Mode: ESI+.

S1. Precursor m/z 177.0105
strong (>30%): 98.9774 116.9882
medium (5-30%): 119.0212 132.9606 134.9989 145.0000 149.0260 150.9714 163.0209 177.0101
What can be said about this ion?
Losses from the precursor: C2H2O to 134.9989, C2H4O2 to 116.9882. Elutes at 0.0 min.

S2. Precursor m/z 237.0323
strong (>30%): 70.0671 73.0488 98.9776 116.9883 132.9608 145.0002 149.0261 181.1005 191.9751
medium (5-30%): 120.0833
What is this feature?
Losses from the precursor: C2H7N to 191.9751. Elutes at 0.1 min.

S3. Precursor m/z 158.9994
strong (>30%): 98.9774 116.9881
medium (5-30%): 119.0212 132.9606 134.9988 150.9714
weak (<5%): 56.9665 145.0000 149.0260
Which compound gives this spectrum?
Losses from the precursor: C2H2O to 116.9881, C2H4O2 to 98.9774. Elutes at 0.3 min.

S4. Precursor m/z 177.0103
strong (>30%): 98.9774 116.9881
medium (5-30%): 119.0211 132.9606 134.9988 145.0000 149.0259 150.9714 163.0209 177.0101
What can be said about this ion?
Losses from the precursor: C2H2O to 134.9988, C2H4O2 to 116.9881. Elutes at 0.4 min.

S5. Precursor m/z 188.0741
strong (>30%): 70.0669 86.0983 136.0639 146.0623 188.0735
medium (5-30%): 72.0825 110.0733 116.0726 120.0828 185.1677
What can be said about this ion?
Ion formula probably C8H14NO2S+. This spectrum alone may not be enough to confirm it. Some main peaks are unassigned, so the spectrum may be mixed. Elutes at 0.8 min.

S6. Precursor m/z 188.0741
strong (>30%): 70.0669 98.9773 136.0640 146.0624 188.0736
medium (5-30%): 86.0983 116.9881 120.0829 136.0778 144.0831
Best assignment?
Ion formula probably C8H14NO2S+. A better scan would help confirm this. Elutes at 1.1 min.

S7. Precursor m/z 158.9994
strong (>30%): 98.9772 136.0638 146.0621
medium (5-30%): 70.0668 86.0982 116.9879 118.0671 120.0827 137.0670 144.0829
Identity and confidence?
Losses from the precursor: C2H2O to 116.9879, C2H4O2 to 98.9772. Elutes at 1.4 min.

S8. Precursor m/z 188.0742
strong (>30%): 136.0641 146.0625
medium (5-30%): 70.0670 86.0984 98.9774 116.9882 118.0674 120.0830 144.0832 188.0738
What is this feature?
Ion formula probably C8H14NO2S+. A better scan would help confirm this. Some main peaks are unassigned, so the spectrum may be mixed. Elutes at 1.4 min.

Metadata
MS platform: Q Exactive
Preparation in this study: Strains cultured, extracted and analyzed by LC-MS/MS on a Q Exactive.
Sample metadata: run type: pooled QC
Data set: Tiny Earth JGI strains Batch 1
Tags: Tiny Earth, JGI, Antibiotic Discovery
